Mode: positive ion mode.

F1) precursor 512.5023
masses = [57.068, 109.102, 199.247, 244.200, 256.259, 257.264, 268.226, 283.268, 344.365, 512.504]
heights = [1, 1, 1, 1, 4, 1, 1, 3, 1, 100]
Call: Tentative composition C32H66NO3+. Eluted at 3.3 min.

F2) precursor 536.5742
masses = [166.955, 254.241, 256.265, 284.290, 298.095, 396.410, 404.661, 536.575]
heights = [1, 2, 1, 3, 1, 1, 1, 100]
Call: Tentative composition C36H74NO+. Eluted at 3.3 min.

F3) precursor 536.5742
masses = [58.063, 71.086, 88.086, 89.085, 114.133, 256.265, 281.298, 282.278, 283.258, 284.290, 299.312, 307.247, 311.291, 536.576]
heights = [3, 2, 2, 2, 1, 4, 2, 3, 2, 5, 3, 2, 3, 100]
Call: The ion is C36H74NO+. This scan alone may not settle the call. Eluted at 3.3 min.

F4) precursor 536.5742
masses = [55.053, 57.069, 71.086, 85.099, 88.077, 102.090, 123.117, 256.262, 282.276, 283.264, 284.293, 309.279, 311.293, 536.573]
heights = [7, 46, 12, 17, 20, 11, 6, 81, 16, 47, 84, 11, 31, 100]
ann = ["C4H7+", "C4H9+", "C5H11+", "", "C4H10NO+", "C5H12NO+", "C9H15+", "C16H34NO+", "C18H36NO+", "", "C18H38NO+", "", "", "C36H74NO+ precursor"]
Call: Likely formula C36H73NO ([M+H]+, ion C36H74NO+). Likely class: Fatty Acyls. This scan alone may not settle the call. Eluted at 3.3 min.
Ranked candidates for C36H73NO [M+H]+: 0.30 N-octadecyloctadecanamide, CCCCCCCCCCCCCCCCCCNC(=O)CCCCCCCCCCCCCCCCC | 0.05 CCCCCCCCCCCCCCCCCCNC(=O)CCCCCCCCCCCCCCC(C)C (in silico) | 0.04 16-methyl-N-(16-methylheptadecyl)heptadecanamide, CC(C)CCCCCCCCCCCCCCCNC(=O)CCCCCCCCCCCCCCC(C)C | 0.61 none of these

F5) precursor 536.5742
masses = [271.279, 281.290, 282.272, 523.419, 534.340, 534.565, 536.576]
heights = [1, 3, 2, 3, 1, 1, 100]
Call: The ion is C36H74NO+. This scan alone may not settle the call. Eluted at 3.4 min.

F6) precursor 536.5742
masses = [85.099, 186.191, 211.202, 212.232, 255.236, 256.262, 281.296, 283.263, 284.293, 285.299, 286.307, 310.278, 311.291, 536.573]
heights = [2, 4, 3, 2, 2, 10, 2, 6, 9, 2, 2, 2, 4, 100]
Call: Tentative composition C36H74NO+. Eluted at 3.4 min.

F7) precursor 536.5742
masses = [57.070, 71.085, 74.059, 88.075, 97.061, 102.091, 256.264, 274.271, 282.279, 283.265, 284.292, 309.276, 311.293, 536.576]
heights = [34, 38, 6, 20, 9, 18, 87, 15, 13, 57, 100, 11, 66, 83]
ann = ["C4H9+", "C5H11+", "C3H8NO+", "C4H10NO+", "", "C5H12NO+", "C16H34NO+", "", "C18H36NO+", "", "C18H38NO+", "", "", "C36H74NO+ precursor"]
Call: Likely formula C36H73NO ([M+H]+, ion C36H74NO+). Likely class: Fatty Acyls. This scan alone may not settle the call. Eluted at 3.4 min.
Ranked candidates for C36H73NO [M+H]+: 0.30 N-octadecyloctadecanamide, CCCCCCCCCCCCCCCCCCNC(=O)CCCCCCCCCCCCCCCCC | 0.05 CCCCCCCCCCCCCCCCCCNC(=O)CCCCCCCCCCCCCCC(C)C (in silico) | 0.04 16-methyl-N-(16-methylheptadecyl)heptadecanamide, CC(C)CCCCCCCCCCCCCCCNC(=O)CCCCCCCCCCCCCCC(C)C | 0.61 none of these

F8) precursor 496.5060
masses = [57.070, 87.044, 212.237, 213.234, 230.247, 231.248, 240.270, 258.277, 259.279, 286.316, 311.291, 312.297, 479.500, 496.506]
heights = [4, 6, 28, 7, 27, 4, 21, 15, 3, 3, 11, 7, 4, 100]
ann = ["C4H9+", "C4H7O2+", "C14H30N+", "", "C14H32NO+", "", "", "C16H36NO+", "", "", "C20H39O2+", "", "", "C32H66NO2+ precursor"]
Call: Likely formula C32H65NO2 ([M+H]+, ion C32H66NO2+). Likely class: Fatty Acyls. Eluted at 3.4 min.

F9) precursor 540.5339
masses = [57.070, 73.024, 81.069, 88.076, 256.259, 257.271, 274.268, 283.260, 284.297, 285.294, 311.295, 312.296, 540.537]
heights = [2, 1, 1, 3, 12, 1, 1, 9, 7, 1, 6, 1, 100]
ann = ["C4H9+", "", "C6H9+", "C4H10NO+", "", "", "", "C18H35O2+", "", "", "C20H39O2+", "", "C34H70NO3+ precursor"]
Call: The ion is C34H70NO3+. Eluted at 3.4 min.

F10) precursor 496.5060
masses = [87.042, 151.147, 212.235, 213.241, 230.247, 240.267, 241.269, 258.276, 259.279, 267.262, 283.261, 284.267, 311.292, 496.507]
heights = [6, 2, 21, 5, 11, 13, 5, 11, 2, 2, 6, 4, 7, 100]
ann = ["C4H7O2+", "C11H19+", "C14H30N+", "", "C14H32NO+", "C16H34N+", "", "C16H36NO+", "", "", "C18H35O2+", "", "C20H39O2+", "C32H66NO2+ precursor"]
Call: Likely formula C32H65NO2 ([M+H]+, ion C32H66NO2+). Likely class: Fatty Acyls. Eluted at 3.4 min.

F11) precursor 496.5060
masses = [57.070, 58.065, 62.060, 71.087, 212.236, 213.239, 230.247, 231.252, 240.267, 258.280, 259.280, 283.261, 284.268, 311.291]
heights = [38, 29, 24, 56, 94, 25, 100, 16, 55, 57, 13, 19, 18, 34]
ann = ["C4H9+", "C3H8N+", "C2H8NO+", "C5H11+", "C14H30N+", "", "C14H32NO+", "", "C16H34N+", "C16H36NO+", "", "C18H35O2+", "", "C20H39O2+"]
Call: Tentative composition C32H66NO2+. Eluted at 3.4 min.

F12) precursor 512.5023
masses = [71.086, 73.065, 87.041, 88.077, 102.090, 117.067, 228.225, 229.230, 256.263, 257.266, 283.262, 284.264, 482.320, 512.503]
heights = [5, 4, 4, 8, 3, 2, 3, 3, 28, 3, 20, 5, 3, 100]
ann = ["C5H11+", "C4H9O+", "", "C4H10NO+", "C5H12NO+", "", "", "", "C16H34NO+", "", "C18H35O2+", "", "", "C32H66NO3+ precursor"]
Call: Tentative composition C32H66NO3+. Eluted at 3.4 min.

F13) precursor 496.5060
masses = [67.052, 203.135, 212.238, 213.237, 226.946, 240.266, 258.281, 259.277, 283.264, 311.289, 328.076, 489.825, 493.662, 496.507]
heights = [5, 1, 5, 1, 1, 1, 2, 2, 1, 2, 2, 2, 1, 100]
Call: Tentative composition C32H66NO2+. This scan alone may not settle the call. Eluted at 3.4 min.

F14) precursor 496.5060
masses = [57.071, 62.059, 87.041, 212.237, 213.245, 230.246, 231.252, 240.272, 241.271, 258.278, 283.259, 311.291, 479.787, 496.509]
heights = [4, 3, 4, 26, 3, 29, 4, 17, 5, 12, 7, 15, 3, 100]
ann = ["C4H9+", "C2H8NO+", "", "C14H30N+", "", "C14H32NO+", "", "", "", "C16H36NO+", "", "C20H39O2+", "", "C32H66NO2+ precursor"]
Call: Likely formula C32H65NO2 ([M+H]+, ion C32H66NO2+). Likely class: Fatty Acyls. Eluted at 3.4 min.

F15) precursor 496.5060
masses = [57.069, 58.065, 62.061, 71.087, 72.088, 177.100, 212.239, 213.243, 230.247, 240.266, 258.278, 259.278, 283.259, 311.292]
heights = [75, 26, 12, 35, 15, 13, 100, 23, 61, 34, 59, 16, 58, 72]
ann = ["C4H9+", "C3H8N+", "C2H8NO+", "C5H11+", "", "", "", "", "C14H32NO+", "C16H34N+", "C16H36NO+", "", "C18H35O2+", "C20H39O2+"]
Call: Likely formula C32H65NO2 ([M+H]+, ion C32H66NO2+). Likely class: Fatty Acyls. Eluted at 3.4 min.

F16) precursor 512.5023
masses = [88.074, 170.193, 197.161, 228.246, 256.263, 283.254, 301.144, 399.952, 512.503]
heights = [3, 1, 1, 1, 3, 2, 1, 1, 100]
ann = ["C4H10NO+", "", "", "", "C16H34NO+", "", "", "", "C32H66NO3+ precursor"]
Call: Tentative composition C32H66NO3+. Eluted at 3.4 min.

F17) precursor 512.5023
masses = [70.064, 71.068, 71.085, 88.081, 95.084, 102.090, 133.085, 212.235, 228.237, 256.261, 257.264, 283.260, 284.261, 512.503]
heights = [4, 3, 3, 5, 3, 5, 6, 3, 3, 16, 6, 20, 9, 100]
ann = ["C4H8N+", "", "C5H11+", "", "C7H11+", "C5H12NO+", "", "C14H30N+", "", "C16H34NO+", "", "C18H35O2+", "", "C32H66NO3+ precursor"]
Call: Tentative composition C32H66NO3+. This scan alone may not settle the call. Eluted at 3.4 min.

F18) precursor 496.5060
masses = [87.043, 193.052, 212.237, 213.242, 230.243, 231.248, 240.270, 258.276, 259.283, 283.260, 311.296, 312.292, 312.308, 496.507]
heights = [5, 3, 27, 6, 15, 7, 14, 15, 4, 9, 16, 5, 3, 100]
ann = ["C4H7O2+", "", "C14H30N+", "", "", "", "", "C16H36NO+", "", "C18H35O2+", "C20H39O2+", "C19H38NO2+", "", "C32H66NO2+ precursor"]
Call: Likely formula C32H65NO2 ([M+H]+, ion C32H66NO2+). Likely class: Fatty Acyls. Eluted at 3.5 min.

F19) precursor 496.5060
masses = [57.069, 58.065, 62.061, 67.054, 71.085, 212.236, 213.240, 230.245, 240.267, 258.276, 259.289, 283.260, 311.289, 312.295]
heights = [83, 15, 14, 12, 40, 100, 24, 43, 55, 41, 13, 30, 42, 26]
ann = ["C4H9+", "C3H8N+", "C2H8NO+", "C5H7+", "C5H11+", "C14H30N+", "", "", "C16H34N+", "C16H36NO+", "", "C18H35O2+", "", ""]
Call: Tentative composition C32H66NO2+. Eluted at 3.5 min.

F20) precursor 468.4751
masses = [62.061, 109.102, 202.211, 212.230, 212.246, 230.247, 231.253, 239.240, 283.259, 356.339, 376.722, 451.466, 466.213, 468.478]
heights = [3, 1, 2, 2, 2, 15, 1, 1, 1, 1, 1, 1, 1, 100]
ann = ["C2H8NO+", "", "", "", "", "C14H32NO+", "", "", "", "", "", "", "", "C30H62NO2+ precursor"]
Call: Likely formula C30H61NO2 ([M+H]+, ion C30H62NO2+). Likely class: Fatty Acyls. This scan alone may not settle the call. Eluted at 3.5 min.

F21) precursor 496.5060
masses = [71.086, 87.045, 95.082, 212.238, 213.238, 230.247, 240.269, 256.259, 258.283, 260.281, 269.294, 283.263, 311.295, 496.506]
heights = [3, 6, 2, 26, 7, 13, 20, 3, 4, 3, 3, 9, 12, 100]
ann = ["C5H11+", "C4H7O2+", "", "C14H30N+", "", "C14H32NO+", "C16H34N+", "", "", "", "", "C18H35O2+", "C20H39O2+", "C32H66NO2+ precursor"]
Call: Likely formula C32H65NO2 ([M+H]+, ion C32H66NO2+). Likely class: Fatty Acyls. Eluted at 3.5 min.

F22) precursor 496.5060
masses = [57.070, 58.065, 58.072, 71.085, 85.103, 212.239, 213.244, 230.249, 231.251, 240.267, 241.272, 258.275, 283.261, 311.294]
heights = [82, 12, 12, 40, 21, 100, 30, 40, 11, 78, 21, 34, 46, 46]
ann = ["C4H9+", "C3H8N+", "", "C5H11+", "", "", "", "C14H32NO+", "", "C16H34N+", "", "", "C18H35O2+", "C20H39O2+"]
Call: Likely formula C32H65NO2 ([M+H]+, ion C32H66NO2+). Likely class: Fatty Acyls. This scan alone may not settle the call. Eluted at 3.5 min.

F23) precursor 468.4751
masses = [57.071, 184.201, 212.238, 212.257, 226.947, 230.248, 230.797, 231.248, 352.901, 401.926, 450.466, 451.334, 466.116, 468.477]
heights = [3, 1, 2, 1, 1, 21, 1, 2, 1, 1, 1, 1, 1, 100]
ann = ["C4H9+", "", "C14H30N+", "", "", "C14H32NO+", "", "", "", "", "C30H60NO+ (H2O lost)", "", "", "C30H62NO2+ precursor"]
Call: Likely formula C30H61NO2 ([M+H]+, ion C30H62NO2+). Likely class: Fatty Acyls. This scan alone may not settle the call. Eluted at 3.5 min.

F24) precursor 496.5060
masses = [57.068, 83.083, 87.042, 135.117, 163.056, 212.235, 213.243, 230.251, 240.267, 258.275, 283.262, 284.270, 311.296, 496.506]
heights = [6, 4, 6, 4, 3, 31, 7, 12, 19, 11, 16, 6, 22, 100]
ann = ["C4H9+", "", "C4H7O2+", "C10H15+", "", "C14H30N+", "", "", "C16H34N+", "", "C18H35O2+", "", "C20H39O2+", "C32H66NO2+ precursor"]
Call: Likely formula C32H65NO2 ([M+H]+, ion C32H66NO2+). Likely class: Fatty Acyls. Eluted at 3.5 min.

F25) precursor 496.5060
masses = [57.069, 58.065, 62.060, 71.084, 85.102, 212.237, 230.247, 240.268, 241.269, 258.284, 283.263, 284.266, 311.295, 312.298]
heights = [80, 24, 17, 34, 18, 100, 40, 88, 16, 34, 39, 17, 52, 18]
ann = ["C4H9+", "C3H8N+", "C2H8NO+", "", "C6H13+", "C14H30N+", "C14H32NO+", "C16H34N+", "", "", "C18H35O2+", "", "C20H39O2+", ""]
Call: Likely formula C32H65NO2 ([M+H]+, ion C32H66NO2+). Likely class: Fatty Acyls. This scan alone may not settle the call. Eluted at 3.5 min.

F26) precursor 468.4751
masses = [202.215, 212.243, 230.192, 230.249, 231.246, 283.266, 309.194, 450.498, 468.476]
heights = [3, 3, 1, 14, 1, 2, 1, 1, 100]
ann = ["C12H28NO+", "", "", "C14H32NO+", "", "", "", "", "C30H62NO2+ precursor"]
Call: Likely formula C30H61NO2 ([M+H]+, ion C30H62NO2+). Likely class: Fatty Acyls. This scan alone may not settle the call. Eluted at 3.5 min.

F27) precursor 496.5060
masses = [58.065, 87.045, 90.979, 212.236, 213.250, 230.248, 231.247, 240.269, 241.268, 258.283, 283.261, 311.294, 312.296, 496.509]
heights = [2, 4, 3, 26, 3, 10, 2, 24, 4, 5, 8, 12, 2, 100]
ann = ["C3H8N+", "C4H7O2+", "", "C14H30N+", "", "C14H32NO+", "", "C16H34N+", "", "", "C18H35O2+", "C20H39O2+", "", "C32H66NO2+ precursor"]
Call: Likely formula C32H65NO2 ([M+H]+, ion C32H66NO2+). Likely class: Fatty Acyls. Eluted at 3.5 min.

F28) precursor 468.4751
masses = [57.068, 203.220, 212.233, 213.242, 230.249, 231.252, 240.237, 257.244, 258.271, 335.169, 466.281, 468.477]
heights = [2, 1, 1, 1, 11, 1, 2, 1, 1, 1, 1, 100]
ann = ["", "", "", "", "C14H32NO+", "", "", "", "", "", "", "C30H62NO2+ precursor"]
Call: Likely formula C30H61NO2 ([M+H]+, ion C30H62NO2+). Likely class: Fatty Acyls. This scan alone may not settle the call. Eluted at 3.6 min.

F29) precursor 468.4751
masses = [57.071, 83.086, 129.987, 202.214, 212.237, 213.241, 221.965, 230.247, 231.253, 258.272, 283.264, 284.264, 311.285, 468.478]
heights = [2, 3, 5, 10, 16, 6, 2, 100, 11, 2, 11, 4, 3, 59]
ann = ["", "", "", "", "C14H30N+", "", "", "C14H32NO+", "", "", "C18H35O2+", "", "", "C30H62NO2+ precursor"]
Call: Likely formula C30H61NO2 ([M+H]+, ion C30H62NO2+). Likely class: Fatty Acyls. This scan alone may not settle the call. Eluted at 3.6 min.

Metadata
Organism: Antarctic bacteria
Acquired on: Agilent QTOF
Sample: medium: CGA; treatment: sodium nitroprusside (SNP)
Data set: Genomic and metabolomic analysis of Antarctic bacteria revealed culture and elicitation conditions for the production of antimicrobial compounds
